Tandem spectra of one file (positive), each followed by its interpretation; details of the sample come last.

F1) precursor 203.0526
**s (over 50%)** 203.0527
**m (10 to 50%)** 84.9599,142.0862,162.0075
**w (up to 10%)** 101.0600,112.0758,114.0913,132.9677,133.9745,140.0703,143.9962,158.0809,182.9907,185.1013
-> Fragments with one fitting formula: 101.0600 C5H9O2+. Formula: undetermined. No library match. Elutes at 149 s.

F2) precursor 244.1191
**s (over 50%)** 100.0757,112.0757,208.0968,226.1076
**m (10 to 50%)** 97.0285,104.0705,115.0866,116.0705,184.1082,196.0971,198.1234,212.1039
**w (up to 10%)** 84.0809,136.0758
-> Neutral losses: H2O to 226.1076, 2 H2O to 208.0968, C5H8O4 to 112.0757. Candidate ion formulas, none certain: C11H18NO5+ (score 0.71, explains 81%). The first would be C11H17NO5 as [M+H]+. Under C11H18NO5+: assigned ions: 226.1076 C11H16NO4+, 208.0968 C11H14NO3+, 196.0971 C10H14NO3+, 136.0758 C8H10NO+, 116.0705 C5H10NO2+, 112.0757 C6H10NO+, 104.0705 C4H10NO2+, 100.0757 C5H10NO+, 97.0285 C5H5O2+, 84.0809 C5H10N+. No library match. Elutes at 156 s.

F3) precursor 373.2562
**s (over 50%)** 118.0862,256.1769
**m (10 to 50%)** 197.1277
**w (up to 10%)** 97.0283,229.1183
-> Fragments with one fitting formula: 118.0862 C5H12NO2+. Formula: undetermined. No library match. Elutes at 159 s.

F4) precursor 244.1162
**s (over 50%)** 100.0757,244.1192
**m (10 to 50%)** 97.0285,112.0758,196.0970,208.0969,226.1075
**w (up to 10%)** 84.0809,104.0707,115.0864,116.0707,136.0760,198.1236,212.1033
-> Fragments with one fitting formula: 116.0707 C5H10NO2+, 115.0864 C5H11N2O+, 104.0707 C4H10NO2+, 97.0285 C5H5O2+, 84.0809 C5H10N+. Formula: undetermined. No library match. Elutes at 168 s.

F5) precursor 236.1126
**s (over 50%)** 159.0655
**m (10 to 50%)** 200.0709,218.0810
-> [M+NH4]+ of C9H14O6; probably triacetin, CC(=O)OCC(COC(C)=O)OC(C)=O or a near isomer. (p = 0.82). Elutes at 184 s.
Fragment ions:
- 159.0655 C7H11O4+
Ranked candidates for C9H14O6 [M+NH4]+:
- triacetin, CC(=O)OCC(COC(C)=O)OC(C)=O (45%)
- none of these (55%)

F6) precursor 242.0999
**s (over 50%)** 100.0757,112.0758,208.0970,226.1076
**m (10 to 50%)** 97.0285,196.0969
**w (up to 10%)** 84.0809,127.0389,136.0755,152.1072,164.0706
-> Likely pantothenic acid, CC(C)(CO)C(O)C(=O)NCCC(=O)O (C9H17NO5, [M+Na]+). A better scan would help confirm this. (p = 0.73). Elutes at 185 s.
Fragment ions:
- 84.0809 C5H10N+
- 97.0285 C5H5O2+
- 100.0757 C5H10NO+
- 112.0758 C6H10NO+
- 127.0389 C6H7O3+
- 136.0755 C8H10NO+
- 164.0706 C9H10NO2+
Ranked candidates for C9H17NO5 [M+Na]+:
- pantothenic acid, CC(C)(CO)C(O)C(=O)NCCC(=O)O (73%)
- none of these (27%)

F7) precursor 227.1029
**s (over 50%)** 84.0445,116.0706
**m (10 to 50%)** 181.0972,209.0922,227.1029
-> Likely formula C10H14N2O4 ([M+H]+, ion C10H15N2O4+). Likely class: Carboxylic acids and derivatives. (p = 0.88). Elutes at 187 s.
Fragment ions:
- 84.0445 C4H6NO+
- 116.0706 C5H10NO2+
- 181.0972 C9H13N2O2+
- 209.0922 C10H13N2O3+
- 227.1029 precursor
Ranked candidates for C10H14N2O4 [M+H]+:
- PyroGlu-Pro, O=C1CCC(C(=O)N2CCCC2C(=O)O)N1 (45%)
- CC1=NC(C(=O)N2CCCC2C(=O)O)CO1 (5%)
- Cyclo(Pro-Glu), O=C(O)CCC1NC(=O)C2CCCN2C1=O (3%)
- none of these (47%)

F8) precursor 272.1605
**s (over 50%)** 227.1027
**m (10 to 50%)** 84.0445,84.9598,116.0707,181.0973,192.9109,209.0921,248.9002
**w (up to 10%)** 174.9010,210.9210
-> Ion formula probably C12H22N3O4+. (p = 0.59). Elutes at 198 s.
Fragment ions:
- 84.0445 C4H6NO+
- 116.0707 C5H10NO2+
- 181.0973 C9H13N2O2+
- 209.0921 C10H13N2O3+
- 227.1027 C10H15N2O4+

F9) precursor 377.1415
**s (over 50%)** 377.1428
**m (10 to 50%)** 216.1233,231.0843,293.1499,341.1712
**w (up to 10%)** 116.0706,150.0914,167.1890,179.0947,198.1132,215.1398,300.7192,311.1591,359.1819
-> Neutral losses: C6H10O4 to 231.0843. Fragments with one fitting formula: 150.0914 C9H12NO+, 116.0706 C5H10NO2+. Formula: undetermined. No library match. Elutes at 204 s.

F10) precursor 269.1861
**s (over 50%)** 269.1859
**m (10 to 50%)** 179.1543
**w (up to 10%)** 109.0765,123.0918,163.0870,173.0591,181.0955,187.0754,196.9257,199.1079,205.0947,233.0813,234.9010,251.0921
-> Fragments with one fitting formula: 123.0918 C7H11N2+, 109.0765 C6H9N2+. Candidate ion formulas, none certain: C14H25N2O3+ (score 0.39, explains 47%). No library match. Elutes at 204 s.

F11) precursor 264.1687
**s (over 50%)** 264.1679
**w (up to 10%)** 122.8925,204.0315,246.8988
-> Composition C12H23N3NaO2+; not identified further. This ion alone may not settle the call. Elutes at 206 s.

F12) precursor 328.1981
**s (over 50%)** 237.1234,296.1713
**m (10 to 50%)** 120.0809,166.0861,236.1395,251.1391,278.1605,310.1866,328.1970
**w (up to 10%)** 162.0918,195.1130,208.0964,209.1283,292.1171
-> Neutral losses: H2O to 310.1866, CH4O to 296.1713. Fragments with one fitting formula: 120.0809 C8H10N+. Formula: undetermined. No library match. Elutes at 213 s.

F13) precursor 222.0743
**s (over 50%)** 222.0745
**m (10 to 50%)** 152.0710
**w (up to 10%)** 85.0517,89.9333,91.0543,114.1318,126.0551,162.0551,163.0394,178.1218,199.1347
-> Fragments with one fitting formula: 152.0710 C8H10NO2+, 126.0551 C6H8NO2+, 91.0543 C7H7+. Formula: undetermined. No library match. Elutes at 220 s.

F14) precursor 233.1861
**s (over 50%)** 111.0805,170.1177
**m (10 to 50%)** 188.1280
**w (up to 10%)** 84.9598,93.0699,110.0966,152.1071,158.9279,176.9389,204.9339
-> Ion formula probably C11H25N2O3+. (p = 0.65). Elutes at 226 s.
Fragment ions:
- 93.0699 C7H9+
- 110.0966 C7H12N+
- 111.0805 C7H11O+
- 152.1071 C9H14NO+
- 170.1177 C9H16NO2+
- 188.1280 C9H18NO3+

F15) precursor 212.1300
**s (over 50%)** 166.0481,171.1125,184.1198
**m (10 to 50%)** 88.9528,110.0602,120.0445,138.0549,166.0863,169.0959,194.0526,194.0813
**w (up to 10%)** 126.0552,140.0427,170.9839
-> Fragments with one fitting formula: 126.0552 C6H8NO2+, 110.0602 C6H8NO+. Formula: undetermined. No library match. Elutes at 230 s.

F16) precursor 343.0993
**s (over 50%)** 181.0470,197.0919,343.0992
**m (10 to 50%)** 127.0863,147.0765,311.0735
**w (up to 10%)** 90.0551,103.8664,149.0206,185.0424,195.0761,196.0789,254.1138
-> Ion formula probably C13H20NaO9+. A better scan would help confirm this. Elutes at 235 s.

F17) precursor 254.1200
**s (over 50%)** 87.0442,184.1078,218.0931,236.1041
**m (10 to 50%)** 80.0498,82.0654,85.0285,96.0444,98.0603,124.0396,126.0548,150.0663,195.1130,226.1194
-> Fragments with one fitting formula: 124.0396 C6H6NO2+, 98.0603 C5H8NO+, 87.0442 C4H7O2+, 85.0285 C4H5O2+, 82.0654 C5H8N+, 80.0498 C5H6N+. Formula: undetermined. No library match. Elutes at 242 s.

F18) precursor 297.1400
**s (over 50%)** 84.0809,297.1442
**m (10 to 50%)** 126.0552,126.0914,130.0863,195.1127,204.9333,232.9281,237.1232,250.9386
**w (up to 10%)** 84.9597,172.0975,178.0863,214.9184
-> Fragments with one fitting formula: 126.0914 C7H12NO+, 126.0552 C6H8NO2+, 84.0809 C5H10N+. Formula: undetermined. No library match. Elutes at 244 s.

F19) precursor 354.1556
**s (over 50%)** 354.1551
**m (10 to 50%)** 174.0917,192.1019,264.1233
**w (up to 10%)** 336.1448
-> Likely formula C17H23NO7 ([M+H]+, ion C17H24NO7+). (p = 0.72). Elutes at 244 s.
Fragment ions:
- 174.0917 C11H12NO+
- 192.1019 C11H14NO2+
- 264.1233 C14H18NO4+
- 336.1448 C17H22NO6+
- 354.1551 precursor

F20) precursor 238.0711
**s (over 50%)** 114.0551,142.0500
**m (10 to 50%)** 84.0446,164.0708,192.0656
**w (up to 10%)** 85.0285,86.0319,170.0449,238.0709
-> [M+H]+ of C11H11NO5; best candidate, uncertain: O=C(CN1C(=O)CCC1C(=O)O)c1ccco1. (p = 0.69). Elutes at 246 s.
Fragment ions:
- 84.0446 C4H6NO+
- 85.0285 C4H5O2+
- 114.0551 C5H8NO2+
- 142.0500 C6H8NO3+
- 164.0708 C9H10NO2+
- 170.0449 C7H8NO4+
- 192.0656 C10H10NO3+
- 238.0709 precursor
Ranked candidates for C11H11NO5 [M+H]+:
- O=C(CN1C(=O)CCC1C(=O)O)c1ccco1 (69%)
- none of these (31%)

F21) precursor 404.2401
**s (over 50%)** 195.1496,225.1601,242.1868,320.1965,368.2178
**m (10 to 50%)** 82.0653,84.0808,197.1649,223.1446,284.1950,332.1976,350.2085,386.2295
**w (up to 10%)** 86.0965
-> Likely formula C18H33N3O7 ([M+H]+, ion C18H34N3O7+). Likely class: Carboxylic acids and derivatives. (p = 0.87). Elutes at 247 s.
Fragment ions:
- 82.0653 C5H8N+
- 84.0808 C5H10N+
- 86.0965 C5H12N+
- 195.1496 C11H19N2O+
- 197.1649 C11H21N2O+
- 223.1446 C12H19N2O2+
- 225.1601 C12H21N2O2+
- 242.1868 C12H24N3O2+
- 320.1965 C17H26N3O3+
- 332.1976 C18H26N3O3+
- 350.2085 C18H28N3O4+
- 368.2178 C18H30N3O5+
- 386.2295 C18H32N3O6+

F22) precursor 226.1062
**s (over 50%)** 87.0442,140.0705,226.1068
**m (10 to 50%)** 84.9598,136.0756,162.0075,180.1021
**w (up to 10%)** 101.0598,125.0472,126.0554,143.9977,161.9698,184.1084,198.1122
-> Likely formula C11H15NO4 ([M+H]+, ion C11H16NO4+). (p = 0.86). Elutes at 247 s.
Fragment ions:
- 87.0442 C4H7O2+
- 101.0598 C5H9O2+
- 126.0554 C6H8NO2+
- 136.0756 C8H10NO+
- 140.0705 C7H10NO2+
- 180.1021 C10H14NO2+
- 198.1122 C10H16NO3+
- 226.1068 precursor

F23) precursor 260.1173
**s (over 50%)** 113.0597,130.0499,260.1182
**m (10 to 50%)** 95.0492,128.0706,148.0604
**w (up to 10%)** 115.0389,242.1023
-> Fragments with one fitting formula: 95.0492 C6H7O+. Formula: undetermined. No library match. Elutes at 247 s.

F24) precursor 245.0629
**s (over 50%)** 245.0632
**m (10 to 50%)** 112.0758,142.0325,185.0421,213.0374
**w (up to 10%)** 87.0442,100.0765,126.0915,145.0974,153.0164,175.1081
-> Neutral losses: CH4O to 213.0374, C2H4O2 to 185.0421. Fragments with one fitting formula: 87.0442 C4H7O2+. Candidate ion formulas, none certain: C6H17N2O4S2+ (score 0.14, explains 77%). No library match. Elutes at 250 s.

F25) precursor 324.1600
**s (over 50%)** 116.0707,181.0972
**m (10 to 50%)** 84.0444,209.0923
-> Fragments with one fitting formula: 116.0707 C5H10NO2+, 84.0444 C4H6NO+. Formula: undetermined. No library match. Elutes at 252 s.

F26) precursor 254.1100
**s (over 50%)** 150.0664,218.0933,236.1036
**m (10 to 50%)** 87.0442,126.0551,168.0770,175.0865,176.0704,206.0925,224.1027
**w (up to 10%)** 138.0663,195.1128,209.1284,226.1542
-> Fragments with one fitting formula: 126.0551 C6H8NO2+, 87.0442 C4H7O2+. Formula: undetermined. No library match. Elutes at 267 s.

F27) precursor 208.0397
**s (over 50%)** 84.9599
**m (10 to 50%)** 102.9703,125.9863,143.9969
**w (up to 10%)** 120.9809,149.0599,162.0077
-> Likely calcium adduct ion: CaC7H10N3O2+. (p = 0.80). Elutes at 267 s.

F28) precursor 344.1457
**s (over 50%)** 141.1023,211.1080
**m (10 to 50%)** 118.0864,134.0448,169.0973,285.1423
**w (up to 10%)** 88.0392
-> Likely formula C14H21N3O7 ([M+H]+, ion C14H22N3O7+). (p = 0.80). Elutes at 271 s.
Fragment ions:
- 88.0392 C3H6NO2+
- 118.0864 C5H12NO2+
- 134.0448 C4H8NO4+
- 141.1023 C7H13N2O+
- 169.0973 C8H13N2O2+
- 211.1080 C10H15N2O3+

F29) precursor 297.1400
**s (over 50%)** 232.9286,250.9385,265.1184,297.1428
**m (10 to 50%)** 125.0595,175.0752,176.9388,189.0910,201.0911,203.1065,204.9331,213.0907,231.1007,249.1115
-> Formula: undetermined. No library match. Elutes at 271 s.

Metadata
Sample origin: Fusarium culmorum
Acquired on: Q-Exactive
Preparation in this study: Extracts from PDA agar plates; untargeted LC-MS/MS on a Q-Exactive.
Medium: PDA agar
Treatment: monoculture
Title: Fusarium - Serratia Interaction
MassIVE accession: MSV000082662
